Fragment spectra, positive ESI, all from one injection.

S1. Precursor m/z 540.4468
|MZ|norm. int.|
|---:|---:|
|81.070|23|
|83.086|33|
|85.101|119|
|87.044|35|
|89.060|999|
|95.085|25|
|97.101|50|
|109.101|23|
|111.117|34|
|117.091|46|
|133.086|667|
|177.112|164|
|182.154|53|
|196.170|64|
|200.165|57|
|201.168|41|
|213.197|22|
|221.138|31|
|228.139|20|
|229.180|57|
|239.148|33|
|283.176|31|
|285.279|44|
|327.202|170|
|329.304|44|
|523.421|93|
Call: [M+NH4]+ of C28H58O8; a weak lead is CCCCCCCCCCCCCCOCCOCCOCCOCCOCCOCCOCCO or something close to it. Likely class: Organooxygen compounds. (p = 0.57). RT = 685 s.
Annotated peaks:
  m/z 523.421 C28H59O8+ (NH3 lost)
  m/z 327.202 C14H31O8+
  m/z 285.279 C18H37O2+
  m/z 229.180 C13H25O3+
  m/z 200.165 C11H22NO2+
  m/z 196.170 C12H22NO+
  m/z 182.154 C11H20NO+
  m/z 117.091 C6H13O2+
  m/z 97.101 C7H13+
  m/z 85.101 C6H13+
Chance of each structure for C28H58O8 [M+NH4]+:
  0.57 CCCCCCCCCCCCCCOCCOCCOCCOCCOCCOCCOCCO
  0.43 none of these

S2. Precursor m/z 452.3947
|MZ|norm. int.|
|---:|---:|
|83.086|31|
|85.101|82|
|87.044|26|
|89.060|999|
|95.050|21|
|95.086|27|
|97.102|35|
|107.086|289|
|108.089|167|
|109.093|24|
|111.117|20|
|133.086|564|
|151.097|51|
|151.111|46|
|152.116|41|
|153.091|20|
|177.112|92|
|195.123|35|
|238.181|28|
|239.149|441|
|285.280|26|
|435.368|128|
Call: [M+NH4]+ of C24H50O6; a weak lead is CCCCCCCCCCCCCCOCCOCCOCCOCCOCCO or something close to it. Likely class: Organooxygen compounds. (p = 0.52). RT = 687 s.
Annotated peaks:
  m/z 435.368 C24H51O6+ (NH3 lost)
  m/z 239.149 C10H23O6+
  m/z 151.111 C10H15O+
  m/z 151.097 C6H15O4+
  m/z 107.086 C8H11+
  m/z 85.101 C6H13+
Chance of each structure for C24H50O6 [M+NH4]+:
  0.22 CCCCCCCCCCCCCCOCCOCCOCCOCCOCCO
  0.78 none of these

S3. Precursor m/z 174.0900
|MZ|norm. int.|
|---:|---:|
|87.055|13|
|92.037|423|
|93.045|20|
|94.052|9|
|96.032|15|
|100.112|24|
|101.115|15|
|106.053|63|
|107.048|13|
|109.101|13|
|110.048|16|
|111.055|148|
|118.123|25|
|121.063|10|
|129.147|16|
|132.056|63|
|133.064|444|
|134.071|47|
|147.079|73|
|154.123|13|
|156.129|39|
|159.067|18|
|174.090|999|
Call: Neutral losses: HCN to 147.079. Small ions: 134.071 C7H8N3+, 132.056 C7H6N3+, 100.112 C6H14N+. RT = 690 s

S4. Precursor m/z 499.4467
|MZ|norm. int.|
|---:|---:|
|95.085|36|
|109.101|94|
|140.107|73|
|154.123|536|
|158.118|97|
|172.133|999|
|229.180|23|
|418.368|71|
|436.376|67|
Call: C29H59N2O4+; most likely C29H55NO4 as [M+NH4]+. No structure assigned. (p = 0.78). RT = 692 s.
Annotated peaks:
  m/z 418.368 C27H48NO2+ (C2H11NO2 lost)
  m/z 172.133 C9H18NO2+
  m/z 158.118 C8H16NO2+
  m/z 154.123 C9H16NO+
  m/z 140.107 C8H14NO+
  m/z 109.101 C8H13+

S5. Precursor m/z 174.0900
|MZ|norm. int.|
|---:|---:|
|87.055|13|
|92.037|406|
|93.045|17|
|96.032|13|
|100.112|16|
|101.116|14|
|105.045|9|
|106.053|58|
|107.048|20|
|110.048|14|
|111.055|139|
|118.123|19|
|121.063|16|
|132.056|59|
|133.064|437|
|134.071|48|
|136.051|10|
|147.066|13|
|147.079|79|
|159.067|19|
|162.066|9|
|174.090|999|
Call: Neutral losses: HCN to 147.079. Small ions: 134.071 C7H8N3+, 132.056 C7H6N3+. RT = 702 s

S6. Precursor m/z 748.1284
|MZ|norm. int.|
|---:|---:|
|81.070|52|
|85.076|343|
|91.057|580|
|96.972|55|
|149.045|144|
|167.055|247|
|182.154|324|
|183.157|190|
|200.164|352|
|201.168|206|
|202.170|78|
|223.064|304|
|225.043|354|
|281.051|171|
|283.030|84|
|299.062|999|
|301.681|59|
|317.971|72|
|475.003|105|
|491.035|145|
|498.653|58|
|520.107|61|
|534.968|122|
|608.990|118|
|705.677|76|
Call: Small ions: 149.045 C5H9O5+, 85.076 C4H9N2+, 81.070 C6H9+. RT = 704 s

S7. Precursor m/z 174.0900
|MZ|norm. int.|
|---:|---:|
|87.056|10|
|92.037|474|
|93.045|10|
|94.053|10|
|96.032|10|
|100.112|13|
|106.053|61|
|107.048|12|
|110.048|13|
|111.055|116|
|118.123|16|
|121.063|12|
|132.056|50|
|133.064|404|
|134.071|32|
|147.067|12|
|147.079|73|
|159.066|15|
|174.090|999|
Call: Neutral losses: HCN to 147.079. Small ions: 134.071 C7H8N3+, 132.056 C7H6N3+. RT = 708 s

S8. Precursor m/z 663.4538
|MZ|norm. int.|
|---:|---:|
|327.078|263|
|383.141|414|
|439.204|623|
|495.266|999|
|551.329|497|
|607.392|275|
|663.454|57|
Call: Formula candidates: C42H64O4P+ 0.77. The first would be C42H63O4P as [M+H]+. Assuming C42H64O4P+: main product ions: 607.392 C38H56O4P+, 551.329 C34H48O4P+, 495.266 C30H40O4P+, 439.204 C26H32O4P+, 383.141 C22H24O4P+, 327.078 C18H16O4P+. Neutral losses: C4H8 to 607.392. RT = 708 s

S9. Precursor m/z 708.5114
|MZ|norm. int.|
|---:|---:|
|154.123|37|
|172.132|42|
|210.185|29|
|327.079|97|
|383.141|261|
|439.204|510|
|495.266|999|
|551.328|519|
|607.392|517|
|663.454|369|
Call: Formula candidates: C44H71NO4P+ 0.14. Neutral losses: C2H7N to 663.454. RT = 714 s

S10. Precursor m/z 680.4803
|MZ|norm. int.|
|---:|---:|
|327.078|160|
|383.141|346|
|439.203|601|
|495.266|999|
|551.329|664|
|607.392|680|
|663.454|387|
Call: Likely Tris(2,4-di-tert-butylphenyl)phosphate, CC(C)(C)c1ccc(OP(=O)(Oc2ccc(C(C)(C)C)cc2C(C)(C)C)Oc2ccc(C(C)(C)C)cc2C(C)(C)C)c(C(C)(C)C)c1 (C42H63O4P, [M+NH4]+). Likely class: Organic phosphoric acids and derivatives. (p = 0.84). RT = 714 s.
Annotated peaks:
  m/z 663.454 C42H64O4P+ (NH3 lost)
  m/z 607.392 C38H56O4P+ (C4H11N lost)
  m/z 551.329 C34H48O4P+
  m/z 495.266 C30H40O4P+
  m/z 439.203 C26H32O4P+
  m/z 383.141 C22H24O4P+
  m/z 327.078 C18H16O4P+
Chance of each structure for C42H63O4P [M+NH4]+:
  0.84 Tris(2,4-di-tert-butylphenyl)phosphate, CC(C)(C)c1ccc(OP(=O)(Oc2ccc(C(C)(C)C)cc2C(C)(C)C)Oc2ccc(C(C)(C)C)cc2C(C)(C)C)c(C(C)(C)C)c1
  0.16 none of these

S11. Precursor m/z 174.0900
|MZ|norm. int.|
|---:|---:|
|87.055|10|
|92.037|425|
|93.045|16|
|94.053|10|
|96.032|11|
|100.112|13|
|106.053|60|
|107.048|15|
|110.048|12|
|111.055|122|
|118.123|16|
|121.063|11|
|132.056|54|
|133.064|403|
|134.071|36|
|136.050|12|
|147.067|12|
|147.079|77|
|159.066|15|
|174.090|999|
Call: Neutral losses: HCN to 147.079. Small ions: 134.071 C7H8N3+, 132.056 C7H6N3+. RT = 714 s

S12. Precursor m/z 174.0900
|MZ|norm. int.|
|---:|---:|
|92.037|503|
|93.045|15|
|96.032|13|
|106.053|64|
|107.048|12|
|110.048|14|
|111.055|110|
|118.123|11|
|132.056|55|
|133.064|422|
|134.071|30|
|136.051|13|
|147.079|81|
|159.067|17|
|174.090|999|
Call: Neutral losses: HCN to 147.079. Small ions: 134.071 C7H8N3+, 132.056 C7H6N3+. RT = 727 s

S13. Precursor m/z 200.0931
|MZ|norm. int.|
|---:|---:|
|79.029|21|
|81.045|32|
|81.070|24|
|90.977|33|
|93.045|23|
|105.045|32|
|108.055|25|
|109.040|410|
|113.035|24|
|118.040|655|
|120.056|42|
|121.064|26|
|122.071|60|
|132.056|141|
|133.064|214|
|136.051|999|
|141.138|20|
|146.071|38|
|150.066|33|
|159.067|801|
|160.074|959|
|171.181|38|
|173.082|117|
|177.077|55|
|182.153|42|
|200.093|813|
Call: Ion formula C10H10N5+; adduct and structure open. (p = 0.93). RT = 728 s.
Annotated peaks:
  m/z 200.093 C10H10N5+ (precursor)
  m/z 173.082 C9H9N4+ (HCN lost)
  m/z 160.074 C8H8N4+•
  m/z 159.067 C8H7N4+ (C2H3N lost)
  m/z 133.064 C7H7N3+•
  m/z 132.056 C7H6N3+ (C3H4N2 lost)
  m/z 122.071 C6H8N3+ (C4H2N2 lost)
  m/z 120.056 C6H6N3+ (C4H4N2 lost)
  m/z 118.040 C6H4N3+ (C4H6N2 lost)

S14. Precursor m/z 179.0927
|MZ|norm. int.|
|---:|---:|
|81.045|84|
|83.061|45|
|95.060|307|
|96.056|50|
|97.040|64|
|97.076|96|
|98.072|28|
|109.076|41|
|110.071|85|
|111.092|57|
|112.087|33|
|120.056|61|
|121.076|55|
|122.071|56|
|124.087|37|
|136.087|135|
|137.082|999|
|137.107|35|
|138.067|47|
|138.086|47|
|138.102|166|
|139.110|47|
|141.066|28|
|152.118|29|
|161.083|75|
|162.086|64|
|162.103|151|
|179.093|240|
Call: C8H11N4O+; most likely C8H10N4O as [M+H]+. No structure assigned. (p = 0.82). RT = 729 s.
Annotated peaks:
  m/z 179.093 C8H11N4O+ (precursor)
  m/z 161.083 C8H9N4+ (H2O lost)
  m/z 138.067 C6H8N3O+ (C2H3N lost)
  m/z 137.082 C6H9N4+ (C2H2O lost)
  m/z 136.087 C7H10N3+ (HNCO lost)
  m/z 122.071 C6H8N3+ (C2H3NO lost)
  m/z 121.076 C7H9N2+ (CH2N2O lost)
  m/z 120.056 C6H6N3+ (C2H5NO lost)
  m/z 111.092 C6H11N2+ (C2N2O lost)
  m/z 110.071 C5H8N3+ (C3H3NO lost)
  m/z 109.076 C6H9N2+ (C2H2N2O lost)
  m/z 97.076 C5H9N2+ (C3H2N2O lost)
  m/z 97.040 C4H5N2O+ (C4H6N2 lost)
  m/z 96.056 C4H6N3+ (C4H5NO lost)
  m/z 95.060 C5H7N2+ (C3H4N2O lost)
  m/z 83.061 C4H7N2+ (C4H4N2O lost)
  m/z 81.045 C4H5N2+ (C4H6N2O lost)

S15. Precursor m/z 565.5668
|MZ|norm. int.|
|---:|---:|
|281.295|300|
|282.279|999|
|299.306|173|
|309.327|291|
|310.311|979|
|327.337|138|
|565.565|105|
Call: Likely N-[2-(hexadecanoylamino)ethyl]octadecanamide, CCCCCCCCCCCCCCCCCC(=O)NCCNC(=O)CCCCCCCCCCCCCCC or a close isomer (C36H72N2O2, [M+H]+). Likely class: Fatty Acyls. (p = 0.73). RT = 732 s.
Annotated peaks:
  m/z 565.565 C36H73N2O2+ (precursor)
  m/z 327.337 C20H43N2O+
  m/z 310.311 C20H40NO+
  m/z 309.327 C20H41N2+
  m/z 299.306 C18H39N2O+
  m/z 282.279 C18H36NO+
  m/z 281.295 C18H37N2+
Chance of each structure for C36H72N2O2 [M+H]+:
  0.73 N-[2-(hexadecanoylamino)ethyl]octadecanamide, CCCCCCCCCCCCCCCCCC(=O)NCCNC(=O)CCCCCCCCCCCCCCC
  0.27 none of these

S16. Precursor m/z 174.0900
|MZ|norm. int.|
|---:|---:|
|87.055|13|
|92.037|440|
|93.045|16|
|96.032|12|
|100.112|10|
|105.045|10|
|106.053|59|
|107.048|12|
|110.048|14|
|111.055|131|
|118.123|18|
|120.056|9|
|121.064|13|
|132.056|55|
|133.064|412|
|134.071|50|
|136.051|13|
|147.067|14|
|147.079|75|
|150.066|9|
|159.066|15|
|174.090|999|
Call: Neutral losses: HCN to 147.079. Small ions: 134.071 C7H8N3+, 132.056 C7H6N3+. RT = 733 s

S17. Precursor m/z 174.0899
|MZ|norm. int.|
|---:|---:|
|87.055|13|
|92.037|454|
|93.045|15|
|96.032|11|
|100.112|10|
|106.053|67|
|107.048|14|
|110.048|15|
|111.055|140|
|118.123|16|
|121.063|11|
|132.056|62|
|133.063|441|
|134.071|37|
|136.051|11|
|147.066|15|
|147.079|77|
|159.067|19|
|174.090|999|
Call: Neutral losses: HCN to 147.079. Small ions: 134.071 C7H8N3+, 132.056 C7H6N3+. RT = 740 s

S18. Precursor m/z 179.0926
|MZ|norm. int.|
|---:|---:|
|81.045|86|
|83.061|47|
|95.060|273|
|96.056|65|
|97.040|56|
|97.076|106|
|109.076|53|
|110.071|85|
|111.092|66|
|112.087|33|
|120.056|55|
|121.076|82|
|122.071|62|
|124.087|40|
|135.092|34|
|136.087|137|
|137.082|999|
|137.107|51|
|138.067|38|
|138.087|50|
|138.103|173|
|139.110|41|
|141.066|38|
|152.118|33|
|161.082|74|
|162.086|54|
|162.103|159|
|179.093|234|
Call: C8H11N4O+; most likely C8H10N4O as [M+H]+. No structure assigned. (p = 0.81). RT = 744 s.
Annotated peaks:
  m/z 179.093 C8H11N4O+ (precursor)
  m/z 161.082 C8H9N4+ (H2O lost)
  m/z 137.082 C6H9N4+ (C2H2O lost)
  m/z 136.087 C7H10N3+ (HNCO lost)
  m/z 124.087 C6H10N3+ (C2HNO lost)
  m/z 122.071 C6H8N3+ (C2H3NO lost)
  m/z 121.076 C7H9N2+ (CH2N2O lost)
  m/z 120.056 C6H6N3+ (C2H5NO lost)
  m/z 111.092 C6H11N2+ (C2N2O lost)
  m/z 110.071 C5H8N3+ (C3H3NO lost)
  m/z 109.076 C6H9N2+ (C2H2N2O lost)
  m/z 97.076 C5H9N2+ (C3H2N2O lost)
  m/z 97.040 C4H5N2O+ (C4H6N2 lost)
  m/z 96.056 C4H6N3+ (C4H5NO lost)
  m/z 95.060 C5H7N2+ (C3H4N2O lost)
  m/z 83.061 C4H7N2+ (C4H4N2O lost)
  m/z 81.045 C4H5N2+ (C4H6N2O lost)

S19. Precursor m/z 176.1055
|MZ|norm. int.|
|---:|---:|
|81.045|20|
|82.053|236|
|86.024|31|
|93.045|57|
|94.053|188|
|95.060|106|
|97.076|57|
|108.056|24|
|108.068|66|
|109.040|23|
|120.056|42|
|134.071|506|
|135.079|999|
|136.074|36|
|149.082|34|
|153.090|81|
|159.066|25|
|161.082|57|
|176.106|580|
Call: Small ions: 161.082 C8H9N4+, 134.071 C7H8N3+. RT = 746 s

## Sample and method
Source given for the study: environmental samples
Acquired on: Q Exactive
Study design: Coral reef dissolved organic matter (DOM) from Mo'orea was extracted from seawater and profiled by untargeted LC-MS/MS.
Method: Q Exactive LC-MS/MS, PPL extract
Setting: coral reef, Mo'orea
Material: seawater DOM (PPL extract)
Data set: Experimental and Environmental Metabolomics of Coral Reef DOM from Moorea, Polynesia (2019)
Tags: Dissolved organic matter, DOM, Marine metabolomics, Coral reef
